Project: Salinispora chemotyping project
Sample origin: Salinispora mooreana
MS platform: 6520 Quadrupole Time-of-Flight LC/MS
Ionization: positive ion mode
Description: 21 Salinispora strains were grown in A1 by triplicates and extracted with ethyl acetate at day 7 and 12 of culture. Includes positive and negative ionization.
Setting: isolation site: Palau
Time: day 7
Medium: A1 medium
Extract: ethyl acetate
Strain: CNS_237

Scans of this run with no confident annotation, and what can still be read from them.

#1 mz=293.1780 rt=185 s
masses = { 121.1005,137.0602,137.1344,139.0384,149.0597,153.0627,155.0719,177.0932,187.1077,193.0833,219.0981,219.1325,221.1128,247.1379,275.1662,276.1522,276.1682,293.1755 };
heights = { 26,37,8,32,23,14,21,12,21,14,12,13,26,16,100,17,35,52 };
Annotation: Ion formula probably C17H25O4+. A better scan would help confirm this.

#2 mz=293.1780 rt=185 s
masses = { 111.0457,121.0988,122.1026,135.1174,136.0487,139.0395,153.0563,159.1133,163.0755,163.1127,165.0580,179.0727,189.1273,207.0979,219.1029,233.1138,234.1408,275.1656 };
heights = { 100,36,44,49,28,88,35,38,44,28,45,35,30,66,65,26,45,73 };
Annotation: Ion formula probably C17H25O4+. A better scan would help confirm this. Some main peaks are unassigned, so the spectrum may be mixed.

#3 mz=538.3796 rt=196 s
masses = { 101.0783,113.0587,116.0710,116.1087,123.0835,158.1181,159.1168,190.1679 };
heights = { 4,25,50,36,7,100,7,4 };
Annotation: Fragments with one fitting formula: 159.1168 C12H15+, 158.1181 C8H16NO2+, 116.0710 C5H10NO2+. No confident formula. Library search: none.

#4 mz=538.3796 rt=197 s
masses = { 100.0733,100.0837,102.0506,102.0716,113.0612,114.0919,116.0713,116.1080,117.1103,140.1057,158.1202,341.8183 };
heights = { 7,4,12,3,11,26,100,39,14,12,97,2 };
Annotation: Fragments with one fitting formula: 116.0713 C5H10NO2+, 114.0919 C6H12NO+. No confident formula. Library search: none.

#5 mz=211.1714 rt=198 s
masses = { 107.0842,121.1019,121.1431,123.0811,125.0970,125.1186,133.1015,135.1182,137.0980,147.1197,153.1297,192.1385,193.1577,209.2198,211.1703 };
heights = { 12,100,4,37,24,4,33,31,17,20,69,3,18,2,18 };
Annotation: Fragments with one fitting formula: 125.0970 C8H13O+, 123.0811 C8H11O+, 121.1019 C9H13+. No confident formula. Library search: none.

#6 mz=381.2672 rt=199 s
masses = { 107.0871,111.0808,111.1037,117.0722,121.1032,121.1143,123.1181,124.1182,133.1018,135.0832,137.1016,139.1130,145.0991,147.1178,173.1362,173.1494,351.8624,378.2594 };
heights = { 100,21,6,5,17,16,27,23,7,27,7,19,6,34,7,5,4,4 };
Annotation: Ion formula probably C22H37O5+. A better scan would help confirm this. Some main peaks are unassigned, so the spectrum may be mixed.

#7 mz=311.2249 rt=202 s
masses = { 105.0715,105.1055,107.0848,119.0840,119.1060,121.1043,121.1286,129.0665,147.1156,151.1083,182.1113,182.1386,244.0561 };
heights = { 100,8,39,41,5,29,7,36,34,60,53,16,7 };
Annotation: Fragments with one fitting formula: 119.1060 C6H15O2+, 107.0848 C8H11+. No confident formula. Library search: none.

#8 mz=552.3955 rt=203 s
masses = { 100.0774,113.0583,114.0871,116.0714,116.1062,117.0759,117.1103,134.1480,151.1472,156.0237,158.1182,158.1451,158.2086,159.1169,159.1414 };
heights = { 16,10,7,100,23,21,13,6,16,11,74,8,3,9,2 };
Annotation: Fragments with one fitting formula: 159.1169 C12H15+, 158.1182 C8H16NO2+, 116.0714 C5H10NO2+. No confident formula. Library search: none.

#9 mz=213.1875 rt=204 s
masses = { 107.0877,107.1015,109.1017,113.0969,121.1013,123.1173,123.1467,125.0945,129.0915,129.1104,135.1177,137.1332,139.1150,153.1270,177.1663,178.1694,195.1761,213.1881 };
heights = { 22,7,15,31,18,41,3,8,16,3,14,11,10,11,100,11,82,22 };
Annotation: Mass differences fit H2O to 195.1761, 2 H2O to 177.1663. Fragments with one fitting formula: 137.1332 C10H17+, 113.0969 C7H13O+. No confident formula. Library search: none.

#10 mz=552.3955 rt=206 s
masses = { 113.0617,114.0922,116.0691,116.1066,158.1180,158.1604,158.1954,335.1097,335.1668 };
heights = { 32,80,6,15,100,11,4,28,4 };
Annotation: Fragments with one fitting formula: 158.1180 C8H16NO2+, 114.0922 C6H12NO+. No confident formula. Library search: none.

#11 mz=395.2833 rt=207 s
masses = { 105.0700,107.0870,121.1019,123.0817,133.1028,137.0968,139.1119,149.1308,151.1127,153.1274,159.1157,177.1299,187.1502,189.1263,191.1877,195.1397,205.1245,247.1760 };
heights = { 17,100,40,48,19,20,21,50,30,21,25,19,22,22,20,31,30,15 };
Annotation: Fragments with one fitting formula: 151.1127 C10H15O+, 137.0968 C9H13O+, 121.1019 C9H13+, 105.0700 C8H9+. No confident formula. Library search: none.

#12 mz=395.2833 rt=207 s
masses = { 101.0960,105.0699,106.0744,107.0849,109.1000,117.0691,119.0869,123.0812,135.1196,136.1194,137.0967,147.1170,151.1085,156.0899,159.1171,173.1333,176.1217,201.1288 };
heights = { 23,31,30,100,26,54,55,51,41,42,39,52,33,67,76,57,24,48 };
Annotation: Fragments with one fitting formula: 173.1333 C13H17+, 159.1171 C12H15+, 147.1170 C11H15+, 137.0967 C9H13O+, 123.0812 C8H11O+, 107.0849 C8H11+, 105.0699 C8H9+. No confident formula. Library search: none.

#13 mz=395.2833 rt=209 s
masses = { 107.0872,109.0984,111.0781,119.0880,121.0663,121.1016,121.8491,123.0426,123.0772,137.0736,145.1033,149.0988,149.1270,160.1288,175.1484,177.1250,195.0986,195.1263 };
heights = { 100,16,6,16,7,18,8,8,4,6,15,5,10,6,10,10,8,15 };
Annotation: Fragments with one fitting formula: 149.1270 C6H17N2O2+, 121.1016 C9H13+. No confident formula. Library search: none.

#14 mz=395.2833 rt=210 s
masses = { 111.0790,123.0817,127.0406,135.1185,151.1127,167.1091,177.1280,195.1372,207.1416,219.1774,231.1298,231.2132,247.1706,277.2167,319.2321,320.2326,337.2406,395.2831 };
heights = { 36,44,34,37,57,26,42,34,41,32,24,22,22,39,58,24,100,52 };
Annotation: No confident formula. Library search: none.

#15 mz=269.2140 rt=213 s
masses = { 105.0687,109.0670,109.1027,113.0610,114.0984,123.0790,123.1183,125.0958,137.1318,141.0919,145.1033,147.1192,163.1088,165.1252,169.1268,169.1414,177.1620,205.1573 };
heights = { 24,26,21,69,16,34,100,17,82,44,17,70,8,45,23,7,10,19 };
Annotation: Fragments with one fitting formula: 141.0919 C8H13O2+. No confident formula. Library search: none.
